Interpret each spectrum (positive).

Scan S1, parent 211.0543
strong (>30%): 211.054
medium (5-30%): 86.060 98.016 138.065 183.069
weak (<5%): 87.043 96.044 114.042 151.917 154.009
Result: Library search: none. No formula scored well. Fragments with one fitting formula: 86.060 C4H8NO+. Observed at 232 s.

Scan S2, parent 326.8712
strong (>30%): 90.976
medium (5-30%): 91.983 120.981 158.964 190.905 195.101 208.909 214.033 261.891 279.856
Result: Likely inorganic or metal-containing ion. This scan alone may not settle the call. Observed at 594 s.

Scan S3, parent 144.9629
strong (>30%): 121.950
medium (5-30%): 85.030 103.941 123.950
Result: Likely inorganic or metal-containing ion. Observed at 489 s.

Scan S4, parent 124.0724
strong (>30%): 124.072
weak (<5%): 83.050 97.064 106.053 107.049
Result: Best ion formula, uncertain: C2H10N3O3+. This scan alone may not settle the call. Observed at 500 s.

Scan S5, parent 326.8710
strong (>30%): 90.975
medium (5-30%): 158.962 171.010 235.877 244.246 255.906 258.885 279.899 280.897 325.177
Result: Likely inorganic or metal-containing ion. This scan alone may not settle the call. Observed at 590 s.

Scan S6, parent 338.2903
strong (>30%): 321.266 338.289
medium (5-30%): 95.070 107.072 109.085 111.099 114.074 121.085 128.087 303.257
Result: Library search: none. No formula scored well. Fragments with one fitting formula: 121.085 C5H13O3+. Observed at 471 s.

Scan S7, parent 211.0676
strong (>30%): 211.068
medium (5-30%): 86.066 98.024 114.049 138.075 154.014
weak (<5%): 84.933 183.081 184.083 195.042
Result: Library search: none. No formula scored well. Fragments with one fitting formula: 98.024 C4H4NO2+. Observed at 295 s.

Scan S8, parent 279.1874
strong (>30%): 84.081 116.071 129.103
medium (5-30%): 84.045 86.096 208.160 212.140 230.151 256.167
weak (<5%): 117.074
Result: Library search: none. No formula scored well. Fragments with one fitting formula: 116.071 C5H10NO2+, 86.096 C5H12N+, 84.081 C5H10N+. Observed at 135 s.

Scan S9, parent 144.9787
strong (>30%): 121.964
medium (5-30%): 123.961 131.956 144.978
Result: Likely inorganic or metal-containing ion. This scan alone may not settle the call. Observed at 586 s.

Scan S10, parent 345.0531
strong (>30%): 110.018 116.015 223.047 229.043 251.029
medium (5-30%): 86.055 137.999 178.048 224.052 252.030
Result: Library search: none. Candidate ion formulas, none certain: C16H13N2O5S+ (score 0.31, explains 87%). Observed at 161 s.

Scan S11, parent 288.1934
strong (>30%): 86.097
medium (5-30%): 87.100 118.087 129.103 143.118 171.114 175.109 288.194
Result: [M+H]+ of C13H25N3O4; a weak lead is Ile-Gly-Val, CCC(C)C(N)C(=O)NCC(=O)NC(C(=O)O)C(C)C or something close to it. Observed at 132 s.
Peak formulas, by exact mass: 86.097 C5H12N+ | 118.087 C5H12NO2+ loss of C8H14N2O2 | 129.103 C6H13N2O+ loss of C7H13NO3 | 143.118 C7H15N2O+ loss of C6H11NO3 | 171.114 C8H15N2O2+ loss of C5H11NO2 | 175.109 C7H15N2O3+ loss of C6H11NO | 288.194 C13H26N3O4+ precursor
Ranked candidates for C13H25N3O4 [M+H]+: Ile-Gly-Val, CCC(C)C(N)C(=O)NCC(=O)NC(C(=O)O)C(C)C (0.56) | Leu-Gly-Val, CC(C)CC(N)C(=O)NCC(=O)NC(C(=O)O)C(C)C (0.06) | none of these (0.38)

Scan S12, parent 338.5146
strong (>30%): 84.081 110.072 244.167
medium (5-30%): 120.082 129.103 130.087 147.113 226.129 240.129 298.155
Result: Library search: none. No formula scored well. Fragments with one fitting formula: 84.081 C5H10N+. Observed at 133 s.

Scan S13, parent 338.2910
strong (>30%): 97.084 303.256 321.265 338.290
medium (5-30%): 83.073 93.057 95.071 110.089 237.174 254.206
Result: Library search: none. No formula scored well. Mass differences fit NH3 to 321.265. Observed at 470 s.

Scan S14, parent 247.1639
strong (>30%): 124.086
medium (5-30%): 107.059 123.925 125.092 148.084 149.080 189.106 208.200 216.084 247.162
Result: Best ion formula, uncertain: C12H19N6+. This scan alone may not settle the call. Observed at 594 s.
Peak formulas, by exact mass: 107.059 C6H7N2+ loss of C6H12N4 | 124.086 C6H10N3+ loss of C6H9N3 | 149.080 C7H9N4+ loss of C5H10N2

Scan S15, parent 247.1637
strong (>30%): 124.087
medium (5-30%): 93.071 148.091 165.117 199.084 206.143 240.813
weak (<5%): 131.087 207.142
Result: Best ion formula, uncertain: C11H23N2O4+. This scan alone may not settle the call. Observed at 595 s.
Peak formulas, by exact mass: 93.071 C7H9+ loss of C4H14N2O4

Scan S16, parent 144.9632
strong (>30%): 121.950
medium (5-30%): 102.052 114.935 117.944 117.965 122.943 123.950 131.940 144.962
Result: Likely inorganic or metal-containing ion. Observed at 491 s.

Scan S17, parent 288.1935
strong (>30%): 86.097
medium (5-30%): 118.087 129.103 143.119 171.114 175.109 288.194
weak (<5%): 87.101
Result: [M+H]+ of C13H25N3O4; a weak lead is Ile-Gly-Val, CCC(C)C(N)C(=O)NCC(=O)NC(C(=O)O)C(C)C or something close to it. Observed at 131 s.
Peak formulas, by exact mass: 86.097 C5H12N+ | 118.087 C5H12NO2+ loss of C8H14N2O2 | 129.103 C6H13N2O+ loss of C7H13NO3 | 143.119 C7H15N2O+ loss of C6H11NO3 | 171.114 C8H15N2O2+ loss of C5H11NO2 | 175.109 C7H15N2O3+ loss of C6H11NO | 288.194 C13H26N3O4+ precursor
Ranked candidates for C13H25N3O4 [M+H]+: Ile-Gly-Val, CCC(C)C(N)C(=O)NCC(=O)NC(C(=O)O)C(C)C (0.56) | Leu-Gly-Val, CC(C)CC(N)C(=O)NCC(=O)NC(C(=O)O)C(C)C (0.06) | none of these (0.38)

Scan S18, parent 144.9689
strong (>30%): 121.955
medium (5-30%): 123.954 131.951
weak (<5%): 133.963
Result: Likely inorganic or metal-containing ion. Observed at 520 s.

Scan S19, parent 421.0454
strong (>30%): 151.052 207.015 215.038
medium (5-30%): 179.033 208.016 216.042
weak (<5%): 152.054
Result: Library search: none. Candidate ion formulas, none certain: C16H13N4O8S+ (score 0.14, explains 100%). Observed at 176 s.

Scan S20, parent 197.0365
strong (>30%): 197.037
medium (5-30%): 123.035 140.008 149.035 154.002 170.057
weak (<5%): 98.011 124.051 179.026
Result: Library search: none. No formula scored well. Mass differences fit H2O to 179.026, C2H2O3 to 123.035. Observed at 185 s.

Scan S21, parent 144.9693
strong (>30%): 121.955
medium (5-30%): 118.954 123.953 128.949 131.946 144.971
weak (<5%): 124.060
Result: Likely inorganic or metal-containing ion. Observed at 522 s.

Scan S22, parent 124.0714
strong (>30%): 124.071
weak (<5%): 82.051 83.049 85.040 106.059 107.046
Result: Best ion formula, uncertain: C2H10N3O3+. Observed at 494 s.

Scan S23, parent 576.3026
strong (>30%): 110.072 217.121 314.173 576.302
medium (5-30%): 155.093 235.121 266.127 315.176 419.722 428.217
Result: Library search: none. No formula scored well. Observed at 129 s.

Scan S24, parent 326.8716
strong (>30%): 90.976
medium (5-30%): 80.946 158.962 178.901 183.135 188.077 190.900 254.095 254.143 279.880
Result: Likely inorganic or metal-containing ion. Observed at 598 s.

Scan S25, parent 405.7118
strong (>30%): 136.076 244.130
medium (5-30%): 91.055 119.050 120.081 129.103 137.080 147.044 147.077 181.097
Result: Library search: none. No formula scored well. Fragments with one fitting formula: 120.081 C8H10N+, 91.055 C7H7+. Observed at 135 s.

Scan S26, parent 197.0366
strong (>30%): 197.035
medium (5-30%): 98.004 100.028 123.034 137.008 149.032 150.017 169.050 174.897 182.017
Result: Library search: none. No formula scored well. Mass differences fit CH4S to 149.032, C2H2O3 to 123.034. Observed at 184 s.

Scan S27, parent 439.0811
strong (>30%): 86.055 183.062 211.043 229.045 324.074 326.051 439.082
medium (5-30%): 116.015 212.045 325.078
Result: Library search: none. Candidate ion formulas, none certain: C18H19N2O9S+ (score 0.14, explains 92%). Observed at 158 s.

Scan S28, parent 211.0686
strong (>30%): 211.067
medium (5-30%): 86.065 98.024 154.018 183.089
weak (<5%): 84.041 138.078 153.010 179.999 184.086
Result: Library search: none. No formula scored well. Fragments with one fitting formula: 98.024 C4H4NO2+. Observed at 297 s.

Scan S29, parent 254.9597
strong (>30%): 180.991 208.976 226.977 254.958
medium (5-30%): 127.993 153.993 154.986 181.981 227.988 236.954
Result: Likely inorganic or metal-containing ion. This scan alone may not settle the call. Observed at 190 s.

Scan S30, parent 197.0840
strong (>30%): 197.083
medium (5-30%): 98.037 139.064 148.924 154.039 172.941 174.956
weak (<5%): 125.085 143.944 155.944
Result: Best ion formula, uncertain: C10H14ClN2+. Observed at 410 s.

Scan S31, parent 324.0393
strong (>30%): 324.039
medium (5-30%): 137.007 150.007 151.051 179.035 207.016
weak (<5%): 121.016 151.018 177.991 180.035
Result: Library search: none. No formula scored well. Observed at 180 s.

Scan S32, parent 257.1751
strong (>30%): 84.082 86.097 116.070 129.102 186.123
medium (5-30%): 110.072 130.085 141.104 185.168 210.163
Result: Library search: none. No formula scored well. Fragments with one fitting formula: 86.097 C5H12N+, 84.082 C5H10N+. Observed at 129 s.

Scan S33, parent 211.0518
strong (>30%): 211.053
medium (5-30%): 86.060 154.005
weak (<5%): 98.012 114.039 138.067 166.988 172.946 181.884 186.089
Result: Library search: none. No formula scored well. Fragments with one fitting formula: 86.060 C4H8NO+. Observed at 218 s.

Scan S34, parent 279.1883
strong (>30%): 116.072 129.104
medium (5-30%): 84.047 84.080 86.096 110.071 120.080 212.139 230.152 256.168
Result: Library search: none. No formula scored well. Fragments with one fitting formula: 116.072 C5H10NO2+, 86.096 C5H12N+, 84.080 C5H10N+. Observed at 130 s.

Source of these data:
Species named by the depositors: Escherichia coli
Acquired on: maXis 4G
Extract: solid-phase extraction, methanol eluate
Medium: tryptic soy broth
Material: culture supernatant
Data set: AMG Bloom Attack
MassIVE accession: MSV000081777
